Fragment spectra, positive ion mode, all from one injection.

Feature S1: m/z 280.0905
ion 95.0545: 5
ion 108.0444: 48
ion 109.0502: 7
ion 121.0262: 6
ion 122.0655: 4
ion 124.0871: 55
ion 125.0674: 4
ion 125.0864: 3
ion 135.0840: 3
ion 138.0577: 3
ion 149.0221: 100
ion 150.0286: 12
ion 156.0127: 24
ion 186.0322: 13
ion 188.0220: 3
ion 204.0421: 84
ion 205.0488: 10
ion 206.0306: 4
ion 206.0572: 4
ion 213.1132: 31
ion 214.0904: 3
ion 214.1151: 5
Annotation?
Tentative formulas, best first: C8H20NNaO6P+ (score 0.31, explains 78%); C12H14N3O5+ (score 0.21, explains 64%). Observed at 2.4 min.

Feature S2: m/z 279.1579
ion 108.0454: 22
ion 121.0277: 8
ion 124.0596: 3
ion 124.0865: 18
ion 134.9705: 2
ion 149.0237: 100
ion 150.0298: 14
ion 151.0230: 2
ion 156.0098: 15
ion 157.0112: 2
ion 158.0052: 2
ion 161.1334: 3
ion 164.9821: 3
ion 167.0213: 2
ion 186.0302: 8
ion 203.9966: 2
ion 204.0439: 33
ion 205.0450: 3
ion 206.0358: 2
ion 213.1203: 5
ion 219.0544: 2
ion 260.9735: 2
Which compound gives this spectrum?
Likely formula C16H22O4 ([M+H]+, ion C16H23O4+). Class: Benzene and substituted derivatives. Observed at 2.4 min.
Peak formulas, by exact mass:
149.0237 C8H5O3+
121.0277 C7H5O2+
Possible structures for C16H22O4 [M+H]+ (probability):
Dibutyl phthalate, CCCCOC(=O)c1ccccc1C(=O)OCCCC: 0.23
Diisobutyl phthalate, CC(C)COC(=O)c1ccccc1C(=O)OCC(C)C: 0.05
none of these: 0.72

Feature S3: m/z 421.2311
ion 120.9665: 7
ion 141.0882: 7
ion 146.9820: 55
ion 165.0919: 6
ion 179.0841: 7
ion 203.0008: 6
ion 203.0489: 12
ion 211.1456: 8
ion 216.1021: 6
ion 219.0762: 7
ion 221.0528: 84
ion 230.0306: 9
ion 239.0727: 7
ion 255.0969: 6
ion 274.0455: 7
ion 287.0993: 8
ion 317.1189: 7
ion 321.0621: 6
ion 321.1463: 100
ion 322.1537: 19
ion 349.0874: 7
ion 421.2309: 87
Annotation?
Tentatively Tri(butoxyethyl)phosphate, CCCCOCCOP(=O)(OCCOCCCC)OCCOCCCC (C18H39O7P, [M+Na]+). Class: Organic phosphoric acids and derivatives. Observed at 2.8 min.
Peak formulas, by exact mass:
421.2309 precursor
255.0969 C9H20O6P+
221.0528 C6H15NaO5P+
141.0882 C6H14NaO2+
Possible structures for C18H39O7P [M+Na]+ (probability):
Tri(butoxyethyl)phosphate, CCCCOCCOP(=O)(OCCOCCCC)OCCOCCCC: 0.63
none of these: 0.37

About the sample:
Source given for the study: animalia
Instrument: maXis
Preparation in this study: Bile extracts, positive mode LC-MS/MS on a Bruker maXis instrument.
Material: bile
Method: positive mode LC-MS/MS, maXis
Project: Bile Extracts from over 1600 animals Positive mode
Tags: Bile Acids, Animals, Bile Salts
MassIVE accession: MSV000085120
